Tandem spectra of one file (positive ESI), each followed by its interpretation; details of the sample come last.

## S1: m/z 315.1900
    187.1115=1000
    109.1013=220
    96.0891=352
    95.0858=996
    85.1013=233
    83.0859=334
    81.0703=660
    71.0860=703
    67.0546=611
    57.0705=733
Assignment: Low-mass fragments fit 109.1013 C8H13+, 95.0858 C7H11+, 85.1013 C6H13+, 83.0859 C6H11+, 81.0703 C6H9+, 71.0860 C5H11+, 67.0546 C5H7+, 57.0705 C4H9+. Formula: undetermined. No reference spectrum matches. Retention 11.3 min.

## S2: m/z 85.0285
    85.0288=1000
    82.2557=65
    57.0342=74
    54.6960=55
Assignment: Ion formula C4H5O2+; adduct and structure open. Possibly formed in the source. Retention 9.9 min.

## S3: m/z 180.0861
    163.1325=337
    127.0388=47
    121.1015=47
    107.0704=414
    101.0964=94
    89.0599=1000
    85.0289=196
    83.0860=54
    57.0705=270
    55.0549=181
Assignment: Likely formula C6H10O5 ([M+NH4]+, ion C6H14NO5+). (p = 0.80). Retention 11.0 min.
Ranked candidates for C6H10O5 [M+NH4]+: 1,6-anhydro-b-glucose, OC1C2COC(O2)C(O)C1O: 0.30; 3,6-anhydro-galactose, OC1OC2COC(C1O)C2O: 0.09; conduritol b epoxide, OC1C(O)C(O)C2OC2C1O: 0.05; not listed: 0.56
Peaks: 55.0549 C4H7+; 57.0705 C4H9+; 85.0289 C4H5O2+; 89.0599 C4H9O2+; 107.0704 C4H11O3+; 127.0388 C6H7O3+

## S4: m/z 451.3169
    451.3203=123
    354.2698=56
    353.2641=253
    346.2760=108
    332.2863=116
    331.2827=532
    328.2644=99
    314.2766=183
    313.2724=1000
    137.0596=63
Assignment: Ion formula C28H44NaO3+; adduct and structure open. This ion alone may not settle the call. Retention 11.2 min.

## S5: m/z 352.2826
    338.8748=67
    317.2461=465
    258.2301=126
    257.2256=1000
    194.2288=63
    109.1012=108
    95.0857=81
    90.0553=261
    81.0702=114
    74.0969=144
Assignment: Best ion formula, uncertain: C21H38NO3+. (p = 0.90). Retention 10.6 min.
Peaks: 81.0702 C6H9+; 95.0857 C7H11+; 109.1012 C8H13+; 257.2256 C19H29+; 317.2461 C21H33O2+

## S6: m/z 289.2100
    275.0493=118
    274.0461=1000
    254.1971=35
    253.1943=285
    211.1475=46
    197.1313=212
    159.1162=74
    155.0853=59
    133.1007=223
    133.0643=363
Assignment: Formula: undetermined. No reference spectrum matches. Retention 10.7 min.

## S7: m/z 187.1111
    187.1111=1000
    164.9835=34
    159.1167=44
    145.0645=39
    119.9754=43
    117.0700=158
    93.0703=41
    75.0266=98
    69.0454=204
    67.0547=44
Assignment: Best ion formula, uncertain: C13H15O+. Possibly formed in the source. Retention 10.3 min.

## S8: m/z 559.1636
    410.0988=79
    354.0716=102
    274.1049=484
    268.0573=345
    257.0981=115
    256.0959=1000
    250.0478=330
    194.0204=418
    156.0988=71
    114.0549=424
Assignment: Low-mass fragments fit 114.0549 C5H8NO2+. Formula: undetermined. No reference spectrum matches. Retention 14.4 min.

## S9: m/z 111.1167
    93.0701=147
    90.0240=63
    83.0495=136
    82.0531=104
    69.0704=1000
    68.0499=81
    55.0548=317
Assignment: Ion formula C8H15+; adduct and structure open. This scan alone may not settle the call. (p = 0.98). Retention 10.5 min.
Peaks: 55.0548 C4H7+; 69.0704 C5H9+

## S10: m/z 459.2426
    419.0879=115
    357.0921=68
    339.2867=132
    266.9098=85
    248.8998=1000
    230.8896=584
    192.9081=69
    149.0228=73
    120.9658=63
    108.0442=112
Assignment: Low-mass fragments fit 108.0442 C6H6NO+. Formula: undetermined. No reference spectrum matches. Retention 14.4 min.

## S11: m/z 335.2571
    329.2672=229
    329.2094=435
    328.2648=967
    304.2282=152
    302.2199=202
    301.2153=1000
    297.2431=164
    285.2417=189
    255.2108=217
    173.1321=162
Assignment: Best ion formula, uncertain: C21H35O3+. Some main peaks are unassigned, so the spectrum may be mixed. Retention 10.3 min.

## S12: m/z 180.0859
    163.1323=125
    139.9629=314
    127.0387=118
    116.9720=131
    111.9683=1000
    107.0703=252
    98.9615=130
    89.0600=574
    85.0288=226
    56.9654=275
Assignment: Likely formula C6H10O5 ([M+NH4]+, ion C6H14NO5+). Some main peaks are unassigned, so the spectrum may be mixed. Retention 14.4 min.

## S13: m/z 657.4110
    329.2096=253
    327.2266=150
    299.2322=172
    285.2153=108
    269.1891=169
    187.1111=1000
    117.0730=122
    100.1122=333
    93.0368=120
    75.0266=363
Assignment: Low-mass fragments fit 100.1122 C6H14N+. Formula: undetermined. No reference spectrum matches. Retention 10.3 min.

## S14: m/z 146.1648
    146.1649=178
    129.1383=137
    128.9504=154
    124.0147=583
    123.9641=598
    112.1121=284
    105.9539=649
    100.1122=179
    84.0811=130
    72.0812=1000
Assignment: [M+H]+ of C7H19N3; best candidate, uncertain: spermidine, NCCCCNCCCN. Some main peaks are unassigned, so the spectrum may be mixed. Retention 14.3 min.

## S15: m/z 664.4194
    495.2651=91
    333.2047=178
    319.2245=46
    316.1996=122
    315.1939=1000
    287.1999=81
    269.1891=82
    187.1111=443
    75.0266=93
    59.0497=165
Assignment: Best ion formula, uncertain: C40H58NO7+. (p = 0.53). Retention 10.4 min.
Peaks: 59.0497 C3H7O+; 187.1111 C13H15O+; 269.1891 C19H25O+; 287.1999 C19H27O2+; 315.1939 C20H27O3+; 333.2047 C20H29O4+

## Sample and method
Listed for the study as a whole: Bacteria, Fungi
Instrument: Q Exactive Plus
Study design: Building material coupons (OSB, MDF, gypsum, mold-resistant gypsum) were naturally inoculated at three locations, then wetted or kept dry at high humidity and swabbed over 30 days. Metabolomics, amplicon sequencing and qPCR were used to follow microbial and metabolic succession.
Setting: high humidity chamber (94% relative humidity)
Material: building material coupon swab
Project: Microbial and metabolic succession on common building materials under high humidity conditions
